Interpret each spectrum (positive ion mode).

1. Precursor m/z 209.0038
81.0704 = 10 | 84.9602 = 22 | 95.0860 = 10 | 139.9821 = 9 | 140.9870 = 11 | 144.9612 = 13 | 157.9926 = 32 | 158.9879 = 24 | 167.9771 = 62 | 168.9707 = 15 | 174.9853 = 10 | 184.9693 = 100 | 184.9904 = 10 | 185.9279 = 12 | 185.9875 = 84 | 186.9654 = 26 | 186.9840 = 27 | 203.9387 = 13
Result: Likely inorganic or metal-containing ion. RT 83 s.

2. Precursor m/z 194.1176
58.0659 = 12 <C3H8N+> | 81.0340 = 3 <C5H5O+> | 81.0705 = 5 <C6H9+> | 89.0602 = 13 | 93.0704 = 4 <C7H9+> | 95.0860 = 5 <C7H11+ (C4H5NO2 lost)> | 118.9633 = 3 | 125.9644 = 3 | 128.9508 = 4 | 133.0861 = 4 | 135.0442 = 36 <C8H7O2+ (C3H9N lost)> | 141.9702 = 8 | 141.9794 = 6 | 169.9735 = 16 | 170.9730 = 15 | 176.9330 = 3 | 176.9720 = 11 | 194.1177 = 100 <C11H16NO2+ (precursor)>
Result: Ion C11H16NO2+, likely [M+H]+ of C11H15NO2; structure open. RT 77 s.

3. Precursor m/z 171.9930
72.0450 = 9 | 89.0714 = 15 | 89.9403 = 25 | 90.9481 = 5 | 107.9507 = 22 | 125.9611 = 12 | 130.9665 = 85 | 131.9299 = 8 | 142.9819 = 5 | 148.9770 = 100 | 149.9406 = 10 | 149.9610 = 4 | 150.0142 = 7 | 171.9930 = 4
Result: Likely inorganic or metal-containing ion. RT 81 s.

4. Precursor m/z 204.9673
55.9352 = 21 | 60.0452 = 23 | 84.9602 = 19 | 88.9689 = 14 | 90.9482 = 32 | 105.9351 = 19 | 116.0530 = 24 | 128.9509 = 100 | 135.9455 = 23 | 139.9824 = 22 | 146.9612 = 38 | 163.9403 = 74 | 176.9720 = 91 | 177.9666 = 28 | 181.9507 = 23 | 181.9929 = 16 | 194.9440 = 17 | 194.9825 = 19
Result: Likely inorganic or metal-containing ion. RT 79 s.

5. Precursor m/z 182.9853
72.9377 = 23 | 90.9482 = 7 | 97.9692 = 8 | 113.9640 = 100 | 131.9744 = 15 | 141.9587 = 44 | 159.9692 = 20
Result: Likely inorganic or metal-containing ion. RT 81 s.

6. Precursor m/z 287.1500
69.0341 = 7 <C4H5O+> | 113.0600 = 100 <C6H9O2+> | 114.0636 = 5 | 208.8832 = 19 | 226.8935 = 11 | 236.8779 = 11 | 237.9082 = 4 | 244.8853 = 5 | 254.8883 = 4 | 264.8733 = 23 | 282.8842 = 5 | 287.1476 = 4 <C14H23O6+ (precursor)>
Result: Tentatively C=C(C)C(=O)OCCOCCOCCOC(=O)C(=C)C (C14H22O6, [M+H]+). RT 84 s.
Ranked candidates for C14H22O6 [M+H]+: C=C(C)C(=O)OCCOCCOCCOC(=O)C(=C)C, p=65%; not listed, p=35%

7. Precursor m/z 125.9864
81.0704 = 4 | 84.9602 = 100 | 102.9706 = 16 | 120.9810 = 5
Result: Probably not a sample metabolite as such: calcium adduct ion, CaC3H4NO2+. RT 82 s.

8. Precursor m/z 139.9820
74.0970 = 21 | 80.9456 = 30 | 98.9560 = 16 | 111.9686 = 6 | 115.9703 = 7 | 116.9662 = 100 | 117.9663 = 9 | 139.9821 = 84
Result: Likely inorganic or metal-containing ion. This scan alone may not settle the call. RT 80 s.

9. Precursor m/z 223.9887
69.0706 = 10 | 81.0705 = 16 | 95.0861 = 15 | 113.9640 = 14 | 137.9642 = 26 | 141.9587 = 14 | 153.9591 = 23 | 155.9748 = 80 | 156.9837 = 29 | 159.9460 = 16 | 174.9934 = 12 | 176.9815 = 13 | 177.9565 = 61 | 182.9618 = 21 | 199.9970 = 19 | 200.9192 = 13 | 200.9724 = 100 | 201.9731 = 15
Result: Likely inorganic or metal-containing ion. RT 80 s.

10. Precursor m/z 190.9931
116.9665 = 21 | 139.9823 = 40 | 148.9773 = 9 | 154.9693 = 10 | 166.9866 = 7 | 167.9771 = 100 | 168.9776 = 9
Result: Likely inorganic or metal-containing ion. RT 79 s.

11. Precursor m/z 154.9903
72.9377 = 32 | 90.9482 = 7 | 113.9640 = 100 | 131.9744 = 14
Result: Likely inorganic or metal-containing ion. RT 80 s.

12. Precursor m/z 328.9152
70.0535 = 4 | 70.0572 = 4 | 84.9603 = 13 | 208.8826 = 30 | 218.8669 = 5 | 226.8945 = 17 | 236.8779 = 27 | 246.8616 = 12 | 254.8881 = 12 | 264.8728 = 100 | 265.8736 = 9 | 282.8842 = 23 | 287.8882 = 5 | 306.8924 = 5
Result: Likely inorganic or metal-containing ion. RT 80 s.

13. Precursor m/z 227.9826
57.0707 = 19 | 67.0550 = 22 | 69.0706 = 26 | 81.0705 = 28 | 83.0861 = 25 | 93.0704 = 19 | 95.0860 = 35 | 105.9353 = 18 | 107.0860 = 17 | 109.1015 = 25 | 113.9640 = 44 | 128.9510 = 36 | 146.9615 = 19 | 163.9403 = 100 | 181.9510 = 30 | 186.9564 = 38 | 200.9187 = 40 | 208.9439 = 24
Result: Probably not a sample metabolite as such: iron adduct ion, FeC6H8N2O4+. This scan alone may not settle the call. RT 84 s.

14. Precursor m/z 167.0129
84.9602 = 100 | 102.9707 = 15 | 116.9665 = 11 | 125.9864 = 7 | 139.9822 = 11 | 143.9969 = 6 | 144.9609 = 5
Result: Likely inorganic or metal-containing ion. RT 78 s.

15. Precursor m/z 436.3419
57.0707 = 19 <C4H9+> | 71.0863 = 26 <C5H11+> | 83.0863 = 5 <C6H11+> | 84.9602 = 8 | 89.0602 = 16 | 98.9845 = 7 | 145.1223 = 7 <C8H17O2+> | 149.0233 = 100 <C8H5O3+> | 155.0702 = 6 <C8H11O3+> | 167.0336 = 10 <C8H7O4+> | 394.8152 = 5
Result: Ion C26H46NO4+, likely [M+NH4]+ of C26H42O4; structure open. RT 78 s.

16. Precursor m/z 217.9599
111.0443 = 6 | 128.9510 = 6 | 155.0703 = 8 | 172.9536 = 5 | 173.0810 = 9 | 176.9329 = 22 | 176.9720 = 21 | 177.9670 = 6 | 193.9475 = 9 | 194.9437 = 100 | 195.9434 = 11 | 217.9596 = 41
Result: Likely inorganic or metal-containing ion. RT 77 s.

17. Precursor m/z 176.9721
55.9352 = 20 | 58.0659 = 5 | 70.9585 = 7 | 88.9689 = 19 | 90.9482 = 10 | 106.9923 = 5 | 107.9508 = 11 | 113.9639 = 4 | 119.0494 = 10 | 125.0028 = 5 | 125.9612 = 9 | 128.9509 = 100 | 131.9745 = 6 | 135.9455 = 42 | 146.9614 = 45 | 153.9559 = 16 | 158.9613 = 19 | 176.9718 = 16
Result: Likely inorganic or metal-containing ion. RT 80 s.

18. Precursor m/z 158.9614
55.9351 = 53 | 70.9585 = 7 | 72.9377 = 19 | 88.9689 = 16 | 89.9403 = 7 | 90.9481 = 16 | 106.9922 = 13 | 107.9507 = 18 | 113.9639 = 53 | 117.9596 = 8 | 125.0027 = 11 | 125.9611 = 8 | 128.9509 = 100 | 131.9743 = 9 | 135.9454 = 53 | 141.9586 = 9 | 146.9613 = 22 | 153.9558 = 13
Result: Likely inorganic or metal-containing ion. RT 82 s.

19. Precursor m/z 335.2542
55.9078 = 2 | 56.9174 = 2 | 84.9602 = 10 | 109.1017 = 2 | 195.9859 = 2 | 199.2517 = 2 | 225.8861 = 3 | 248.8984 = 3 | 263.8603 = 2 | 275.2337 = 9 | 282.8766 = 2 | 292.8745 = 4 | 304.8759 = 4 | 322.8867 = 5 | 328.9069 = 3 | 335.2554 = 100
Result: Precursor loses C2H4O2 to 275.2337. Small ions: 109.1017 C8H13+. No formula scored well. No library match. RT 81 s.

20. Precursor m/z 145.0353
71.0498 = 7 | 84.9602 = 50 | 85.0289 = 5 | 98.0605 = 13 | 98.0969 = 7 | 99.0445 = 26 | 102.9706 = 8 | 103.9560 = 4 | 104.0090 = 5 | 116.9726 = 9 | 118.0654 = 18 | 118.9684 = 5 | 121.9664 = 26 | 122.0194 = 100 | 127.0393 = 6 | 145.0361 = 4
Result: No formula scored well. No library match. RT 79 s.

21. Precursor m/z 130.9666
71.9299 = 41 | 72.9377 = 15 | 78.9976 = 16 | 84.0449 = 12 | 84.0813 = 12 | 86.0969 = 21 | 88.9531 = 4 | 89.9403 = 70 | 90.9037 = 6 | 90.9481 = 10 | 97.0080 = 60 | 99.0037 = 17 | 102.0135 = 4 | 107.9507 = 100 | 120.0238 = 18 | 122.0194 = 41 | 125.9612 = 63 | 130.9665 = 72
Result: Probably not a sample metabolite as such: iron adduct ion, FeC2H5NO2+. RT 82 s.

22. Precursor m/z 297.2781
57.0707 = 38 <C4H9+> | 69.0705 = 54 <C5H9+> | 71.0861 = 27 <C5H11+> | 81.0704 = 47 <C6H9+> | 83.0861 = 47 <C6H11+> | 95.0860 = 49 <C7H11+> | 97.1016 = 47 <C7H13+> | 107.0859 = 25 <C8H11+> | 109.1015 = 30 <C8H13+> | 121.1014 = 36 <C9H13+> | 135.1170 = 45 <C10H15+> | 149.1325 = 26 <C11H17+> | 216.8910 = 54 | 244.8859 = 100 | 247.2421 = 56 <C18H31+ (CH6O2 lost)> | 265.2524 = 45 <C18H33O+ (CH4O lost)> | 272.8806 = 68 | 274.8817 = 23
Result: Composition C19H37O2+; not identified further. RT 83 s.

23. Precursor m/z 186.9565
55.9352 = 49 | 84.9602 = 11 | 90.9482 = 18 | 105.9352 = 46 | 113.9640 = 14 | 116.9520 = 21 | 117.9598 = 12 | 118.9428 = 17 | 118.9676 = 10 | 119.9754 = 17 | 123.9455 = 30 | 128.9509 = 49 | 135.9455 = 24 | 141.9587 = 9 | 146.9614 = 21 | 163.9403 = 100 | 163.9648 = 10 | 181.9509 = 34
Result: Likely inorganic or metal-containing ion. RT 78 s.

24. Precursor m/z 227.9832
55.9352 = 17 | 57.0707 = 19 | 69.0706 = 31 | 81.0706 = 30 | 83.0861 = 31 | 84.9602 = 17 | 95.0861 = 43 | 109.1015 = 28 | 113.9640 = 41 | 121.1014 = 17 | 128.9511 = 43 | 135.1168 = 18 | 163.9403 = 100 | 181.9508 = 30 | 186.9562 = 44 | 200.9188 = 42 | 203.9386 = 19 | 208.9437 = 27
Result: Probably not a sample metabolite as such: iron adduct ion, FeC6H8N2O4+. This scan alone may not settle the call. RT 78 s.

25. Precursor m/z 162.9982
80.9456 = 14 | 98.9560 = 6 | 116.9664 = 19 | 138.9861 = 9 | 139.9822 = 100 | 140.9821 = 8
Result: Likely inorganic or metal-containing ion. RT 78 s.

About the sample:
Acquired on: Q Exactive
Method: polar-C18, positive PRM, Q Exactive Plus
Run type: blank
Study: Massive UTEP BB Pos PRM 04192019
